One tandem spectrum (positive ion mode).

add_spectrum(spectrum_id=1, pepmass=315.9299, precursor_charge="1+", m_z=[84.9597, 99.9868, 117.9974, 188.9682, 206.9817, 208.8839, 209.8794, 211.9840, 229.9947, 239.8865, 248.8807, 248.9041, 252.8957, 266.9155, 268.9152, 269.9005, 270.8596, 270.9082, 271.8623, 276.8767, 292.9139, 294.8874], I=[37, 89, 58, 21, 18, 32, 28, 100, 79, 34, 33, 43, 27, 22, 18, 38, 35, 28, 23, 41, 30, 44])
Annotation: Reads as inorganic or metal-containing ion. tR 7.7 min.

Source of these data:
Instrument: Q Exactive
Run type: blank
Method: C18 RP-UHPLC, positive mode, Q Exactive
Dataset: ONR HumanStudy
Tags: Sleep
Accession: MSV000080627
